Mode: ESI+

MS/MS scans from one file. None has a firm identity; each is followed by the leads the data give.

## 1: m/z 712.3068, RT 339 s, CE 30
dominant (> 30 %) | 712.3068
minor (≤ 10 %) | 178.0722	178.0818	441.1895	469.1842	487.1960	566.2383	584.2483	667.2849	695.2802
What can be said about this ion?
Ion C32H47KN7O9+, likely [M+K]+ of C32H47N7O9; structure open. This ion alone may not settle the call. Estimated probability 0.86.
Annotated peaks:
  178.0722 = C7H8N5O+
  178.0818 = C5H12N3O4+
  667.2849 = C31H44KN6O8+ (CH3NO lost)
  695.2802 = C32H44KN6O9+ (NH3 lost)
  712.3068 = precursor

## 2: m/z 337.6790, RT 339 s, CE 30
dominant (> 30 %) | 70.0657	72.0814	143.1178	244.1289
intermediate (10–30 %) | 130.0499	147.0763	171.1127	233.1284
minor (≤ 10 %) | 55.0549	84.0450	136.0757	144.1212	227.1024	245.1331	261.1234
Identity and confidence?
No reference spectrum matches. No confident formula. Fragments with one fitting formula: 136.0757 C8H10NO+, 130.0499 C5H8NO3+.

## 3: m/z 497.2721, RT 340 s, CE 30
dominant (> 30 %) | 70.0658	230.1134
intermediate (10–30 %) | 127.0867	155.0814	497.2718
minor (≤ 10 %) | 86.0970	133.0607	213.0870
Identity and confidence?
[M+H]+ of C22H36N6O7; a weak lead is CCC(C)C(NC(=O)C1CCCN1C(=O)CN)C(=O)N1CCCC1C(=O)NC(CC(N)=O)C(=O)O or something close to it. Estimated probability 0.52.
Structure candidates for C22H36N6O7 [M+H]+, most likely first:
  CCC(C)C(NC(=O)C1CCCN1C(=O)CN)C(=O)N1CCCC1C(=O)NC(CC(N)=O)C(=O)O, p=20%
  CC(C)CC(NC(=O)C1CCCN1C(=O)CN)C(=O)N1CCCC1C(=O)NC(CC(N)=O)C(=O)O (in silico), p=6%
  none of these, p=74%
Annotated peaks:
  70.0658 = C4H8N+
  86.0970 = C5H12N+
  127.0867 = C6H11N2O+
  133.0607 = C4H9N2O3+
  155.0814 = C7H11N2O2+
  213.0870 = C9H13N2O4+
  230.1134 = C9H16N3O4+
  497.2718 = precursor

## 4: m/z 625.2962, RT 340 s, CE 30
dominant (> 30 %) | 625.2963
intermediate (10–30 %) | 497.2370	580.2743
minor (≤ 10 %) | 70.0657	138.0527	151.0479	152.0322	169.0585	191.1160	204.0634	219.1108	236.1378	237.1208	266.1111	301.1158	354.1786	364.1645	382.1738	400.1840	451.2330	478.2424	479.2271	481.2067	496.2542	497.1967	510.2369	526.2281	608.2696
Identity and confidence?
[M+Na]+ of C29H42N6O8; a weak lead is CC(C)C(N)C(=O)N1CCCC1C(=O)NC(Cc1ccc(O)cc1)C(=O)N1CCCC1C(=O)NC(CCC(N)=O)C(=O)O or something close to it. Estimated probability 0.52.
Structure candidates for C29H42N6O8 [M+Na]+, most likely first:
  CC(C)C(N)C(=O)N1CCCC1C(=O)NC(Cc1ccc(O)cc1)C(=O)N1CCCC1C(=O)NC(CCC(N)=O)C(=O)O, p=52%
  CC(C)C(NC(=O)C1CCCN1)C(=O)NC(Cc1ccc(O)cc1)C(=O)N1CCCC1C(=O)NC(CCC(N)=O)C(=O)O (in silico), p=3%
  none of these, p=45%
Annotated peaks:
  70.0657 = C4H8N+
  138.0527 = C5H9NNaO2+
  151.0479 = C5H8N2NaO2+
  169.0585 = C5H10N2NaO3+
  191.1160 = C9H16N2NaO+
  204.0634 = C9H11NNaO3+
  219.1108 = C10H16N2NaO2+
  237.1208 = C10H18N2NaO3+
  266.1111 = C10H17N3NaO4+
  301.1158 = C14H18N2NaO4+
  354.1786 = C18H25N3NaO3+
  382.1738 = C19H25N3NaO4+
  479.2271 = C24H32N4NaO5+
  481.2067 = C23H30N4NaO6+
  526.2281 = C24H33N5NaO7+ (C5H9NO lost)
  580.2743 = C28H39N5NaO7+ (CH3NO lost)
  608.2696 = C29H39N5NaO8+ (NH3 lost)
  625.2963 = precursor

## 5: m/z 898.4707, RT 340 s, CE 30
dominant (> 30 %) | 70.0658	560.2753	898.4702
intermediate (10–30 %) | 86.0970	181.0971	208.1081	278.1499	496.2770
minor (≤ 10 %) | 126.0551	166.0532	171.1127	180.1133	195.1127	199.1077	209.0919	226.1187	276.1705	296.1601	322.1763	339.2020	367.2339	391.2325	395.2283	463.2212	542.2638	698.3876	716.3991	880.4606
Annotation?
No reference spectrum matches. No confident formula. Precursor loses H2O to 880.4606. Fragments with one fitting formula: 171.1127 C8H15N2O2+, 126.0551 C6H8NO2+.

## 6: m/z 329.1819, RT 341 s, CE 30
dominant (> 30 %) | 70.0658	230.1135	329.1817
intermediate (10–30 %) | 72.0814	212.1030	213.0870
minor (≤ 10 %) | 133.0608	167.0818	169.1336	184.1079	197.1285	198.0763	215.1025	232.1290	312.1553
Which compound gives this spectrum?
[M+H]+ of C14H24N4O5; a weak lead is Val-Pro-Asn, CC(C)C(N)C(=O)N1CCCC1C(=O)NC(CC(N)=O)C(=O)O or something close to it. Estimated probability 0.59.
Structure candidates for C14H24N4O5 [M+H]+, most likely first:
  Val-Pro-Asn, CC(C)C(N)C(=O)N1CCCC1C(=O)NC(CC(N)=O)C(=O)O, p=59%
  none of these, p=41%
Annotated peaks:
  70.0658 = C4H8N+
  72.0814 = C4H10N+
  133.0608 = C4H9N2O3+
  169.1336 = C9H17N2O+
  197.1285 = C10H17N2O2+
  212.1030 = C9H14N3O3+
  213.0870 = C9H13N2O4+
  215.1025 = C9H15N2O4+
  230.1135 = C9H16N3O4+ (C5H9NO lost)
  232.1290 = C9H18N3O4+ (C5H7NO lost)
  329.1817 = precursor

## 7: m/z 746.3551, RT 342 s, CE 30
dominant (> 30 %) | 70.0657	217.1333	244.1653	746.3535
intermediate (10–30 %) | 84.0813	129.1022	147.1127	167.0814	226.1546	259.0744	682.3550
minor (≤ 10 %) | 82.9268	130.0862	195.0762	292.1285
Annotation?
Ion C35H52N7O9S+, likely [M+H]+ of C35H51N7O9S; structure open. Estimated probability 0.75.
Annotated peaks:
  70.0657 = C4H8N+
  84.0813 = C5H10N+
  129.1022 = C6H13N2O+
  130.0862 = C6H12NO2+
  147.1127 = C6H15N2O2+
  167.0814 = C8H11N2O2+
  195.0762 = C9H11N2O3+
  217.1333 = C13H17N2O+
  226.1546 = C11H20N3O2+
  244.1653 = C11H22N3O3+
  259.0744 = C10H15N2O4S+
  682.3550 = C34H48N7O8+ (CH4OS lost)
  746.3535 = precursor

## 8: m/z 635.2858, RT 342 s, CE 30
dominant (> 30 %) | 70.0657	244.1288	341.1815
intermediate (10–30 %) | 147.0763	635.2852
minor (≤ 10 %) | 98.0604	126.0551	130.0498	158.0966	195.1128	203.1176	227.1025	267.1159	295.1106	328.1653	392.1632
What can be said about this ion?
Ion C29H43N6O8S+, likely [M+H]+ of C29H42N6O8S; structure open. Estimated probability 0.84.
Structure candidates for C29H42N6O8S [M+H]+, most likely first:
  CS(=O)CCC(N)C(=O)NC(Cc1ccccc1)C(=O)N1CCCC1C(=O)N1CCCC1C(=O)NC(CCC(N)=O)C(=O)O (in silico), p=17%
  none of these, p=83%
Annotated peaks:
  70.0657 = C4H8N+
  126.0551 = C6H8NO2+
  147.0763 = C5H11N2O3+
  203.1176 = C12H15N2O+
  244.1288 = C10H18N3O4+
  267.1159 = C13H19N2O2S+
  341.1815 = C15H25N4O5+
  392.1632 = C19H26N3O4S+
  635.2852 = precursor

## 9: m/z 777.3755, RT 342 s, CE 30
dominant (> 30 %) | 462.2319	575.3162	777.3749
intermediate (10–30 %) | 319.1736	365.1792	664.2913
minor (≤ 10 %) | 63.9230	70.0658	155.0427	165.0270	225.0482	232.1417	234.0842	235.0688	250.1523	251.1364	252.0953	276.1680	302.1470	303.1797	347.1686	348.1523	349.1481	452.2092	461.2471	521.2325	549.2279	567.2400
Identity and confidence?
Ion C33H54N8NaO12+, likely [M+Na]+ of C33H54N8O12; structure open. Estimated probability 0.71.
Annotated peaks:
  70.0658 = C4H8N+
  250.1523 = C11H21N3NaO2+
  252.0953 = C9H15N3NaO4+
  276.1680 = C13H23N3NaO2+
  664.2913 = C27H43N7NaO11+
  777.3749 = precursor

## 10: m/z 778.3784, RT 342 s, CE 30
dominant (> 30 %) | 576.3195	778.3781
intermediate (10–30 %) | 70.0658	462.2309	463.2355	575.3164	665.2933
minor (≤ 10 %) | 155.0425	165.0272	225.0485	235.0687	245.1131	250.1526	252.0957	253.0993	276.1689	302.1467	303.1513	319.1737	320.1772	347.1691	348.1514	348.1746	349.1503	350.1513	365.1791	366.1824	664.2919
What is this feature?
Tentative composition C33H54N8NaO12+. The selected precursor is its M+1 isotope peak. Estimated probability 0.73.

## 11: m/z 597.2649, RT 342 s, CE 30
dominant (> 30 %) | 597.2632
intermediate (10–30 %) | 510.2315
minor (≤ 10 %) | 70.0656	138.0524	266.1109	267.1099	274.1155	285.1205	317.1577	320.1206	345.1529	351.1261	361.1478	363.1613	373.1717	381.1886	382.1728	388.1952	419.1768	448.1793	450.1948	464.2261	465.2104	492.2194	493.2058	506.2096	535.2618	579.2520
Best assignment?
[M+Na]+ of C27H38N6O8; a weak lead is NC(=O)CCC(NC(=O)C1CCCN1C(=O)C1CCCN1C(=O)C(N)Cc1ccccc1)C(=O)NC(CO)C(=O)O or something close to it. Estimated probability 0.50.
Structure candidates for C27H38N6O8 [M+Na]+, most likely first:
  NC(=O)CCC(NC(=O)C1CCCN1C(=O)C1CCCN1C(=O)C(N)Cc1ccccc1)C(=O)NC(CO)C(=O)O, p=43%
  none of these, p=57%
Annotated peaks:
  70.0656 = C4H8N+
  138.0524 = C5H9NNaO2+
  320.1206 = C10H18N5O7+
  351.1261 = C10H19N6O8+
  363.1613 = C24H19N4+
  373.1717 = C15H25N4O7+
  382.1728 = C16H24N5O6+
  492.2194 = C21H33N4NaO8+•
  510.2315 = C24H33N5NaO6+ (C3H5NO2 lost)
  597.2632 = precursor

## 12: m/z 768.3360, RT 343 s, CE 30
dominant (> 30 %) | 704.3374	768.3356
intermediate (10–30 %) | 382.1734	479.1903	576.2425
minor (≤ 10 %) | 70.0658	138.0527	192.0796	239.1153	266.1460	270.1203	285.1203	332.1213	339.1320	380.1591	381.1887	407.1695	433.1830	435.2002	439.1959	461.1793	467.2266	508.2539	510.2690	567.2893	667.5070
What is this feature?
Ion C35H51N7NaO9S+, likely [M+Na]+ of C35H51N7O9S; structure open. This ion alone may not settle the call. Estimated probability 0.71.
Annotated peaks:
  70.0658 = C4H8N+
  239.1153 = C13H16N2NaO+
  704.3374 = C34H47N7NaO8+ (CH4OS lost)
  768.3356 = precursor

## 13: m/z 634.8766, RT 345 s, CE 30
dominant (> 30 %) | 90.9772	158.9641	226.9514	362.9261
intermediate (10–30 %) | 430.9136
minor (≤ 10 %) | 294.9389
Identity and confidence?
Reads as inorganic or metal-containing ion. Estimated probability 0.80.

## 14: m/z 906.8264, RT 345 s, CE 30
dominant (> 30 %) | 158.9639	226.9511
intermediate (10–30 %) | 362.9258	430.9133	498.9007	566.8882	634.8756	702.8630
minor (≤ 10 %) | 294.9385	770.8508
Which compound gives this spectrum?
Probably not a sample metabolite as such: salt cluster ion, C13H13O26Na14+. Estimated probability 0.90.

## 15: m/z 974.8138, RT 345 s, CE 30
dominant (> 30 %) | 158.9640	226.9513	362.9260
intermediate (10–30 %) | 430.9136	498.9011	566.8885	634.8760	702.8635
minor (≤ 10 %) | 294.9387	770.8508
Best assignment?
Probably not a sample metabolite as such: salt cluster ion, C14H10O24F6Na13+. Estimated probability 0.88.

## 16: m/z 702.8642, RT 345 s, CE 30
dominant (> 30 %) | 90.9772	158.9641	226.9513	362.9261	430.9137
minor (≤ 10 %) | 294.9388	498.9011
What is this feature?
Probably not a sample metabolite as such: salt cluster ion, C10H10O20Na11+. Estimated probability 0.89.

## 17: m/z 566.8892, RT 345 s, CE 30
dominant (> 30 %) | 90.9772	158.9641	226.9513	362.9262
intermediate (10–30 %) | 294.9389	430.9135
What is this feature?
Reads as inorganic or metal-containing ion. Estimated probability 0.80.

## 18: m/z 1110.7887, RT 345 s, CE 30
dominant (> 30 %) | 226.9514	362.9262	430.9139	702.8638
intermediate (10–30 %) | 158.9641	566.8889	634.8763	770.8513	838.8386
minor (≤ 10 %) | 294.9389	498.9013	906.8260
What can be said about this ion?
Probably not a sample metabolite as such: salt cluster ion, C16H12O28F6Na15+. Estimated probability 0.93.

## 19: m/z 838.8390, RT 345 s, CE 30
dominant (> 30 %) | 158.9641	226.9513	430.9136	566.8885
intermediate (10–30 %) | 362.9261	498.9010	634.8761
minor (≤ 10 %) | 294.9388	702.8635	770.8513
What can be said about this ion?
Probably not a sample metabolite as such: salt cluster ion, C12H8O20F6Na11+. Estimated probability 0.92.
